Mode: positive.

{"Id": "S1", "PrecMz": 430.2282, "PrecursorCharge": "1+", "masses": [117.0546, 103.0390, 161.0810, 103.0753, 395.1338, 349.1286, 87.0441, 89.0597, 147.0652, 377.1233, 133.0859, 377.1610, 331.1178, 147.1016, 430.2233, 395.1731, 367.1391, 303.1231, 331.1548, 359.1503, 413.1447, 349.1657, 235.1178, 285.1127, 317.1024, 335.1132, 131.0704, 289.1075], "heights": [100, 47, 10, 8, 6, 5, 5, 5, 5, 4, 4, 3, 3, 3, 3, 2, 2, 2, 2, 2, 2, 2, 2, 2, 2, 2, 2, 2], "ion": ["C5H9O3+", "C4H7O3+", "C7H13O4+", "C5H11O2+", "", "", "C4H7O2+", "C4H9O2+", "C6H11O4+", "", "", "", "", "", "C17H36NO11+ (precursor)", "", "", "", "", "", "", "", "", "", "", "", "", ""]}
Assignment: Likely COC(=O)COCCOCCOCCOCCOCCOCCOCC(=O)O (C17H32O11, [M+NH4]+). Estimated probability 0.72. tR 267 s.
Ranked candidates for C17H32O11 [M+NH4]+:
0.72 COC(=O)COCCOCCOCCOCCOCCOCCOCC(=O)O
0.28 something else

{"Id": "S2", "PrecMz": 345.2018, "PrecursorCharge": "1+", "masses": [178.0863, 86.0602, 228.1233, 150.0914, 101.0598, 196.0969, 345.2021, 152.1070, 200.1284, 214.1441, 118.0863, 100.0758, 310.1351, 313.1770, 111.0441, 114.0914, 196.1331, 292.1256, 242.1387, 328.1462, 192.1014, 86.0965, 115.0755, 83.0492, 168.1019, 264.1306, 107.0857, 95.0491], "heights": [100, 73, 61, 54, 38, 25, 20, 16, 9, 7, 6, 5, 4, 4, 4, 3, 3, 3, 3, 3, 3, 3, 2, 2, 2, 2, 2, 2], "ion": ["C10H12NO2+ loss of C6H17NO4", "C4H8NO+", "C11H18NO4+ loss of C5H11NO2", "C9H12NO+ loss of C7H17NO5", "C5H9O2+", "C10H14NO3+ loss of C6H15NO3", "C16H29N2O6+ (precursor)", "C9H14NO+ loss of C7H15NO5", "C10H18NO3+ loss of C6H11NO3", "C11H20NO3+ loss of C5H9NO3", "C5H12NO2+", "C5H10NO+", "", "", "", "", "", "", "", "", "", "", "", "", "", "", "", ""]}
Assignment: C16H29N2O6+; most likely C16H28N2O6 as [M+H]+. No structure assigned. Estimated probability 0.97. tR 268 s.
Ranked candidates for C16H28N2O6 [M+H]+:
0.24 O=C(O)CCCNC(=O)CCCCCCC(=O)NCCCC(=O)O
0.05 COC(=O)CCCNC(=O)CCCCC(=O)NCCCC(=O)OC (in silico)
0.03 CC(C)C(NC(=O)CCCCC(=O)NC(C(=O)O)C(C)C)C(=O)O
0.68 something else

{"Id": "S3", "PrecMz": 300.2017, "PrecursorCharge": "1+", "masses": [87.0441, 219.1225, 131.0703, 156.1384, 237.1331, 100.1120, 283.2016, 265.1067, 283.1165, 210.1490, 219.1022, 247.0961, 282.1335, 86.0602, 170.1176, 114.0913, 237.1115, 173.1649, 228.1596, 184.1334, 191.1066, 89.0597, 110.0601], "heights": [100, 23, 18, 8, 6, 5, 4, 4, 3, 2, 2, 2, 2, 2, 2, 2, 2, 1, 1, 1, 1, 1, 1], "ion": ["C4H7O2+", "C10H19O5+ loss of C2H11NO2", "C6H11O3+ loss of C6H19NO4", "C9H18NO+ loss of C3H12O6", "C10H21O6+ loss of C2H9NO", "", "", "", "", "", "", "", "", "", "", "", "", "", "", "", "", "", ""]}
Assignment: [M+NH4]+ of C12H26O7; best candidate, uncertain: Hexaethylene glycol, OCCOCCOCCOCCOCCOCCO. Estimated probability 0.60. tR 225 s.
Ranked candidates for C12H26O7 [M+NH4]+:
0.60 Hexaethylene glycol, OCCOCCOCCOCCOCCOCCO
0.40 something else

{"Id": "S4", "PrecMz": 330.2387, "PrecursorCharge": "1+", "masses": [330.2384, 100.1121, 86.0602, 209.1649, 295.1180, 227.1755, 312.2279, 295.0816, 313.0927, 277.1074, 178.0860, 313.1290, 267.0869, 249.0758, 312.1077, 249.1126, 231.1015, 87.0442, 277.0712, 221.0804, 266.1027, 114.0913, 150.0915, 117.1387, 294.0984, 265.1074, 259.0959, 189.0907], "heights": [100, 48, 38, 16, 11, 9, 9, 8, 7, 7, 6, 6, 6, 5, 5, 5, 5, 5, 4, 4, 4, 4, 4, 3, 3, 3, 3, 3], "ion": ["C16H32N3O4+ (precursor)", "C6H14N+", "C4H8NO+", "C12H21N2O+ loss of C4H11NO3", "", "C12H23N2O2+ loss of C4H9NO2", "C16H30N3O3+ loss of H2O", "", "", "", "C10H12NO2+ loss of C6H20N2O2", "", "", "", "", "", "", "C4H7O2+", "", "", "", "C6H12NO+", "C9H12NO+ loss of C7H20N2O3", "C6H17N2+", "", "", "", ""]}
Assignment: C16H32N3O4+; most likely C16H31N3O4 as [M+H]+. No structure assigned. This scan alone may not settle the call. Estimated probability 0.93. tR 145 s.

{"Id": "S5", "PrecMz": 371.2653, "PrecursorCharge": "1+", "masses": [210.1489, 354.2387, 337.2123, 371.2643, 227.1755, 182.1540, 128.0706, 244.2021, 100.1121, 114.0914, 111.0440, 354.1197, 209.1649, 228.1598, 336.2279, 353.1352, 336.1093, 140.0705, 100.0757, 308.1135, 353.0921, 335.1225, 241.1542, 336.0706, 307.1273, 354.0815, 110.0600, 112.0758], "heights": [100, 38, 29, 27, 26, 22, 21, 20, 15, 12, 10, 10, 9, 7, 7, 7, 6, 6, 5, 4, 4, 4, 3, 3, 3, 3, 3, 3], "ion": ["C12H20NO2+ loss of C6H15N3O2", "C18H32N3O4+ loss of NH3", "", "C18H35N4O4+ (precursor)", "C12H23N2O2+ loss of C6H12N2O2", "C11H20NO+ loss of C7H15N3O3", "C6H10NO2+", "C12H26N3O2+ loss of C6H9NO2", "C6H14N+", "C6H12NO+", "C6H7O2+", "", "C12H21N2O+ loss of C6H14N2O3", "C12H22NO3+ loss of C6H13N3O", "C18H30N3O3+ loss of H2O + NH3", "", "", "C7H10NO2+", "C5H10NO+", "", "", "", "", "", "", "", "", ""]}
Assignment: Likely N'-[6-[(6-amino-6-oxohexanoyl)amino]hexyl]hexanediamide, NC(=O)CCCCC(=O)NCCCCCCNC(=O)CCCCC(N)=O (C18H34N4O4, [M+H]+). Estimated probability 0.75. tR 86 s.
Ranked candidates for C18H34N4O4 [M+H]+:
0.75 N'-[6-[(6-amino-6-oxohexanoyl)amino]hexyl]hexanediamide, NC(=O)CCCCC(=O)NCCCCCCNC(=O)CCCCC(N)=O
0.25 something else

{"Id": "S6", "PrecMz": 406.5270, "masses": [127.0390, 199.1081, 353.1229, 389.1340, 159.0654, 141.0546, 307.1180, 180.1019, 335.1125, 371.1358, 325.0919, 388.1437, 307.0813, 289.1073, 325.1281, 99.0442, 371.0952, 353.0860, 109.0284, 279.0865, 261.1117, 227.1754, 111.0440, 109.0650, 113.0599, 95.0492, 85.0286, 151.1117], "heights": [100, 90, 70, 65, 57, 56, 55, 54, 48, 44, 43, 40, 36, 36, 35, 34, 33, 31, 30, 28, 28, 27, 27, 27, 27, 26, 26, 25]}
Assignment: Fragments with one fitting formula: 159.0654 C7H11O4+, 151.1117 C10H15O+, 141.0546 C7H9O3+, 127.0390 C6H7O3+, 113.0599 C6H9O2+, 111.0440 C6H7O2+, 109.0650 C7H9O+, 109.0284 C6H5O2+, 99.0442 C5H7O2+, 95.0492 C6H7O+, 85.0286 C4H5O2+. No confident formula. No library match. tR 175 s.

{"Id": "S7", "PrecMz": 536.3275, "PrecursorCharge": "1+", "masses": [87.0442, 89.0598, 113.0597, 133.0859, 131.0703, 95.0491, 177.1123, 175.0967, 157.0861, 117.0911, 219.1226, 201.1121, 483.2793, 97.0648, 139.0752, 99.0440, 83.0492, 121.0649, 109.0648, 111.0442, 137.0598, 81.0336], "heights": [100, 34, 22, 21, 13, 6, 5, 5, 4, 4, 3, 3, 3, 2, 2, 2, 1, 1, 1, 1, 1, 1], "ion": ["C4H7O2+", "C4H9O2+", "C6H9O2+", "C6H13O3+", "C6H11O3+", "C6H7O+", "C8H17O4+", "C8H15O4+", "C8H13O3+", "", "", "", "", "", "", "", "", "", "", "", "", ""]}
Assignment: C22H50NO13+; most likely C22H46O13 as [M+NH4]+. No structure assigned. Likely class: Organooxygen compounds. Estimated probability 0.84. tR 245 s.

{"Id": "S8", "PrecMz": 459.2796, "masses": [89.0598, 133.0860, 177.1123, 87.0442, 442.3180, 211.1525, 210.1488, 212.1549, 86.0965, 100.1120, 424.3079, 131.0703, 111.0440, 406.1629, 424.1182, 197.1365, 215.1472, 196.1339, 214.1440, 128.0706, 378.1219, 107.0703, 332.2807, 424.1698, 339.2201, 356.2446, 441.3330, 360.1519], "heights": [100, 56, 11, 8, 7, 6, 5, 4, 3, 3, 3, 3, 2, 2, 2, 2, 2, 2, 2, 2, 2, 2, 2, 2, 2, 2, 1, 1], "ion": ["C4H9O2+", "C6H13O3+", "C8H17O4+", "C4H7O2+", "", "", "", "", "", "", "", "", "", "", "", "", "", "", "", "", "", "", "", "", "", "", "", ""]}
Assignment: Likely decaethylene glycol, OCCOCCOCCOCCOCCOCCOCCOCCOCCOCCO (C20H42O11, [M+H]+). Likely class: Organooxygen compounds. Estimated probability 0.88. tR 247 s.
Ranked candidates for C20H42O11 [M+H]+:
0.88 decaethylene glycol, OCCOCCOCCOCCOCCOCCOCCOCCOCCOCCO
0.12 something else

{"Id": "S9", "PrecMz": 430.2546, "masses": [86.0601, 182.1176, 395.1405, 327.1914, 377.1288, 349.1336, 309.1808, 100.0393, 331.1226, 412.2436, 210.1489, 394.2331, 200.1281, 377.1656, 303.1271, 359.1176, 367.1451, 413.1447, 178.0861, 87.0441, 285.1160, 100.1120, 217.1546, 395.1809, 199.1441, 331.1584, 99.0440, 359.1543], "heights": [100, 90, 52, 49, 42, 41, 41, 37, 32, 29, 29, 26, 23, 23, 21, 21, 21, 20, 19, 19, 17, 17, 16, 16, 16, 15, 15, 15], "ion": ["C4H8NO+", "C10H16NO2+", "", "C16H27N2O5+ loss of C4H9NO2", "", "", "C16H25N2O4+ loss of C4H11NO3", "C4H6NO2+", "", "C20H34N3O6+ loss of H2O", "C12H20NO2+", "C20H32N3O5+ loss of 2 H2O", "C10H18NO3+", "", "", "", "", "", "C10H12NO2+", "C4H7O2+", "", "C6H14N+", "C10H21N2O3+", "", "C10H19N2O2+", "", "C5H7O2+", ""]}
Assignment: Best ion formula, uncertain: C20H36N3O7+. Estimated probability 0.56. tR 237 s.

{"Id": "S10", "PrecMz": 460.1809, "PrecursorCharge": "1+", "masses": [425.0970, 407.1346, 379.1017, 407.0958, 361.0912, 361.1288, 389.1233, 425.1490, 333.0968, 379.1399, 343.1182, 397.1085, 315.1231, 227.1754, 389.0848, 371.1125, 315.0864, 301.1072, 305.1021, 351.1076, 297.1123, 343.0803, 333.1340, 317.1016, 287.0916, 347.1129, 259.0968, 319.0811], "heights": [100, 97, 87, 85, 70, 70, 69, 60, 60, 58, 54, 51, 47, 43, 37, 36, 36, 32, 32, 31, 31, 30, 30, 30, 30, 29, 28, 26], "ion": ["", "C20H23O9+ loss of 2 H2O + NH3", "C18H19O9+ loss of C2H11NO2", "", "C18H17O8+ loss of C2H13NO3", "C19H21O7+ loss of CH9NO4", "C20H21O8+ loss of H9NO3", "", "C17H17O7+ loss of C3H13NO4", "C19H23O8+ loss of CH7NO3", "C19H19O6+ loss of CH11NO5", "", "C18H19O5+ loss of C2H11NO6", "", "", "C20H19O7+ loss of H11NO4", "C17H15O6+ loss of C3H15NO5", "C17H17O5+ loss of C3H13NO6", "", "C17H19O8+ loss of C3H11NO3", "C18H17O4+ loss of C2H13NO7", "C18H15O7+ loss of C2H15NO4", "C18H21O6+ loss of C2H9NO5", "C17H17O6+ loss of C3H13NO5", "", "C18H19O7+ loss of C2H11NO4", "", ""]}
Assignment: Best ion formula, uncertain: C20H30NO11+. Likely class: Prenol lipids. Estimated probability 0.85. tR 180 s.

{"Id": "S11", "PrecMz": 547.3322, "masses": [89.0598, 133.0860, 103.0391, 87.0442, 177.1123, 131.0703, 95.0494, 109.0650, 111.0440, 83.0492, 121.0652, 135.0807, 107.0703, 125.0599, 123.0805, 81.0337, 133.0648, 147.0655, 97.0648, 105.0700, 113.0599, 210.1493, 167.0707, 137.0601, 99.0441, 139.0754, 107.0856, 163.0756], "heights": [100, 55, 18, 14, 12, 4, 4, 3, 3, 2, 2, 2, 2, 2, 2, 2, 2, 2, 2, 2, 2, 2, 2, 2, 2, 2, 2, 2], "ion": ["C4H9O2+", "C6H13O3+", "C4H7O3+", "C4H7O2+", "C8H17O4+", "C6H11O3+", "", "", "", "", "", "", "", "", "", "", "", "", "", "", "", "", "", "", "", "", "", ""]}
Assignment: Likely dodecaethylene glycol, OCCOCCOCCOCCOCCOCCOCCOCCOCCOCCOCCOCCO (C24H50O13, [M+H]+). Likely class: Organooxygen compounds. Estimated probability 0.81. tR 270 s.
Ranked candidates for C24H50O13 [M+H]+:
0.81 dodecaethylene glycol, OCCOCCOCCOCCOCCOCCOCCOCCOCCOCCOCCOCCO
0.19 something else

{"Id": "S12", "PrecMz": 460.3114, "PrecursorCharge": "1+", "masses": [103.0390, 89.0597, 133.0859, 87.0441, 147.0652, 103.0752, 407.1341, 425.1463, 379.1394, 361.1285, 235.1173, 389.1234, 177.1123, 131.0704, 343.1179, 415.2535, 191.0914, 207.1227, 365.1235, 163.0966, 147.1015, 301.1075, 333.1337, 315.1226, 397.2076, 397.1504, 319.1178, 99.0441], "heights": [100, 22, 18, 12, 11, 10, 8, 7, 7, 7, 5, 5, 5, 5, 4, 4, 4, 4, 3, 3, 3, 3, 3, 3, 3, 3, 3, 3], "ion": ["C4H7O3+", "C4H9O2+", "C6H13O3+", "C4H7O2+", "C6H11O4+", "C5H11O2+", "", "", "", "", "C10H19O6+", "", "C8H17O4+", "C6H11O3+", "", "C18H39O10+ loss of C2H7N", "C8H15O5+", "", "", "", "", "", "", "", "", "", "", ""]}
Assignment: C20H46NO10+; most likely C20H42O10 as [M+NH4]+. No structure assigned. Likely class: Organooxygen compounds. Estimated probability 0.89. tR 235 s.

{"Id": "S13", "PrecMz": 448.2751, "PrecursorCharge": "1+", "masses": [87.0442, 89.0598, 133.0860, 143.0704, 363.2017, 99.0441, 129.0546, 125.0598, 131.0703, 177.1123, 395.1305, 113.0597, 367.1396, 95.0492, 275.1504, 413.1425, 349.1856, 111.0441, 349.1280, 103.0754, 83.0494, 283.1761, 377.1230, 155.0705, 335.1130, 97.0648, 85.0285, 109.0649], "heights": [100, 61, 41, 28, 23, 23, 12, 11, 11, 11, 9, 8, 8, 8, 8, 7, 7, 7, 7, 7, 6, 6, 6, 5, 5, 5, 5, 5], "ion": ["C4H7O2+", "C4H9O2+", "C6H13O3+", "C7H11O3+", "C17H31O8+ loss of CH11NO3", "C5H7O2+", "C6H9O3+", "C7H9O2+", "C6H11O3+", "C8H17O4+", "", "C6H9O2+", "", "C6H7O+", "", "", "C16H29O8+ loss of C2H13NO3", "C6H7O2+", "", "C5H11O2+", "C5H7O+", "C12H27O7+ loss of C6H15NO4", "", "C8H11O3+", "", "C6H9O+", "C4H5O2+", "C7H9O+"]}
Assignment: Best ion formula, uncertain: C18H42NO11+. Another ion of the same compound would help confirm this. Estimated probability 0.77. tR 258 s.

{"Id": "S14", "PrecMz": 323.1237, "PrecursorCharge": "1+", "masses": [307.1290, 81.0337, 163.0424, 308.1115, 279.1340, 289.1174, 262.1070, 261.1225, 307.0927, 290.1017, 124.0759, 307.1668, 145.0318, 265.1185, 263.1398, 140.0705, 201.0905, 280.1158, 218.1179, 173.0964, 244.0967, 220.0975, 95.0493, 110.0601, 279.0970, 152.0704, 246.1130, 99.0440], "heights": [100, 69, 42, 36, 30, 24, 21, 20, 19, 19, 15, 15, 13, 13, 12, 11, 11, 10, 10, 9, 9, 9, 9, 9, 8, 8, 8, 8], "ion": ["", "C5H5O+", "", "", "C14H19N2O4+ loss of CO2", "", "C14H16NO4+ loss of CH3NO2", "C14H17N2O3+ loss of CH2O3", "C14H15N2O6+ loss of CH4", "", "C7H10NO+ loss of C8H9NO5", "", "", "C13H17N2O4+ loss of C2H2O2", "", "C7H10NO2+ loss of C8H9NO4", "C13H13O2+ loss of C2H6N2O4", "", "C13H16NO2+ loss of C2H3NO4", "C12H13O+ loss of C3H6N2O5", "C14H14NO3+ loss of CH5NO3", "C12H14NO3+ loss of C3H5NO3", "C6H7O+", "C6H8NO+", "C13H15N2O5+ loss of C2H4O", "C8H10NO2+ loss of C7H9NO4", "C14H16NO3+ loss of CH3NO3", "C5H7O2+"]}
Assignment: Best ion formula, uncertain: C15H19N2O6+. Estimated probability 0.56. tR 133 s.

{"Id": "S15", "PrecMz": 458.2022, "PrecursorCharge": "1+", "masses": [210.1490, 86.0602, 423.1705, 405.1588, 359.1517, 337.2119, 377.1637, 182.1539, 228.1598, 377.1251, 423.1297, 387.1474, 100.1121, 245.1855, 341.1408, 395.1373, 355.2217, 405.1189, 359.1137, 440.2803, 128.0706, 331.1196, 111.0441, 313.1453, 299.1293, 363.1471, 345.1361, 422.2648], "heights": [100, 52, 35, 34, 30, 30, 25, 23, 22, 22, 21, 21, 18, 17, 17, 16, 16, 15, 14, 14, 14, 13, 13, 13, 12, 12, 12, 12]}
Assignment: Best ion formula, uncertain: C21H32NO10+. Another ion of the same compound would help confirm this. tR 264 s.

{"Id": "S16", "PrecMz": 383.2652, "PrecursorCharge": "1+", "masses": [210.1490, 256.2021, 354.2389, 337.2123, 227.1755, 112.1121, 182.1540, 128.0706, 100.1121, 336.2283, 111.0440, 209.1650, 383.2657, 365.1300, 228.1596, 239.1756, 366.1583, 366.1206, 140.0707, 319.1195, 100.0757, 347.1144, 301.1076, 348.1103, 348.1488, 273.1130, 365.1685, 95.0491], "heights": [100, 68, 64, 35, 24, 19, 17, 16, 10, 9, 8, 8, 7, 7, 7, 6, 6, 6, 5, 5, 5, 4, 4, 4, 4, 4, 4, 3], "ion": ["C12H20NO2+ loss of C7H15N3O2", "C13H26N3O2+ loss of C6H9NO2", "C18H32N3O4+ loss of CH3N", "C18H29N2O4+ loss of CH6N2", "C12H23N2O2+ loss of C7H12N2O2", "C7H14N+", "C11H20NO+", "C6H10NO2+", "C6H14N+", "C18H30N3O3+ loss of CH5NO", "C6H7O2+", "C12H21N2O+ loss of C7H14N2O3", "C19H35N4O4+ (precursor)", "", "C12H22NO3+ loss of C7H13N3O", "C13H23N2O2+ loss of C6H12N2O2", "", "", "C7H10NO2+", "", "C5H10NO+", "", "", "", "", "", "", ""]}
Assignment: C19H35N4O4+; most likely C19H34N4O4 as [M+H]+. No structure assigned. Estimated probability 0.86. tR 230 s.

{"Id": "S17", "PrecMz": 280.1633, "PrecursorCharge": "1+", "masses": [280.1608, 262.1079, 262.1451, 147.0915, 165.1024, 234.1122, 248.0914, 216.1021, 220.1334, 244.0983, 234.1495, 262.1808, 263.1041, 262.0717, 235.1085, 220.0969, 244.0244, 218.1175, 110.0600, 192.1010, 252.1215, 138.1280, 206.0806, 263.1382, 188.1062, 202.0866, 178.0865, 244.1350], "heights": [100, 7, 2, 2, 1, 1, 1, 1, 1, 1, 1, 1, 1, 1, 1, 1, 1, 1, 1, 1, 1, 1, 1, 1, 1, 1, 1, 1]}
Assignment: Fragments with one fitting formula: 138.1280 C9H16N+, 110.0600 C6H8NO+. No confident formula. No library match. tR 130 s.

{"Id": "S18", "PrecMz": 504.3372, "PrecursorCharge": "1+", "masses": [89.0598, 133.0860, 103.0390, 459.2799, 177.1122, 87.0442, 451.1655, 433.1495, 95.0491, 405.1617, 109.0649, 423.1201, 469.1812, 387.1451, 504.3394, 135.0805, 405.1169, 151.0759, 125.0596, 201.0914, 469.1321, 123.0804, 147.0805, 163.0753, 153.0544, 167.0706, 121.0650, 99.0442], "heights": [100, 90, 27, 26, 26, 16, 13, 12, 11, 10, 10, 10, 9, 9, 9, 8, 8, 8, 7, 7, 7, 7, 7, 7, 7, 6, 6, 6], "ion": ["C4H9O2+", "C6H13O3+", "C4H7O3+", "C20H43O11+ loss of C2H7N", "C8H17O4+", "C4H7O2+", "", "", "C6H7O+", "", "C7H9O+", "", "", "", "C22H50NO11+ (precursor)", "C9H11O+", "", "C9H11O2+", "C7H9O2+", "C13H13O2+", "", "C8H11O+", "C10H11O+", "C10H11O2+", "C8H9O3+", "C9H11O3+", "C8H9O+", "C5H7O2+"]}
Assignment: C22H50NO11+; most likely C22H46O11 as [M+NH4]+. No structure assigned. This scan alone may not settle the call. Estimated probability 0.90. tR 248 s.

{"Id": "S19", "PrecMz": 580.3539, "PrecursorCharge": "1+", "masses": [87.0442, 89.0598, 133.0860, 113.0598, 131.0704, 95.0492, 177.1122, 157.0862, 175.0968, 117.0911, 201.1123, 139.0752, 527.3061, 219.1218, 97.0649, 99.0439, 109.0648, 83.0493, 245.1384, 111.0442, 121.0649, 129.0550, 103.0392, 137.0600, 155.0702], "heights": [100, 39, 24, 23, 12, 6, 6, 5, 5, 4, 3, 3, 3, 2, 2, 2, 2, 2, 1, 1, 1, 1, 1, 1, 1], "ion": ["C4H7O2+", "C4H9O2+", "C6H13O3+", "C6H9O2+", "C6H11O3+", "C6H7O+", "C8H17O4+", "C8H13O3+", "C8H15O4+", "C6H13O2+", "", "", "", "", "", "", "", "", "", "", "", "", "", "", ""]}
Assignment: Best ion formula, uncertain: C24H54NO14+. Estimated probability 0.66. tR 255 s.
Ranked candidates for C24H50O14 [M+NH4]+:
0.20 OCCOCCOCCOCCOCCOCCOCCOCCOCCOCCOCCOCCOO
0.04 OCCOCCOCCOCCOCCOCCOOCCOCCOCCOCCOCCOCCO
0.76 something else

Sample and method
Source given for the study: environmental samples
Acquired on: Q Exactive
Study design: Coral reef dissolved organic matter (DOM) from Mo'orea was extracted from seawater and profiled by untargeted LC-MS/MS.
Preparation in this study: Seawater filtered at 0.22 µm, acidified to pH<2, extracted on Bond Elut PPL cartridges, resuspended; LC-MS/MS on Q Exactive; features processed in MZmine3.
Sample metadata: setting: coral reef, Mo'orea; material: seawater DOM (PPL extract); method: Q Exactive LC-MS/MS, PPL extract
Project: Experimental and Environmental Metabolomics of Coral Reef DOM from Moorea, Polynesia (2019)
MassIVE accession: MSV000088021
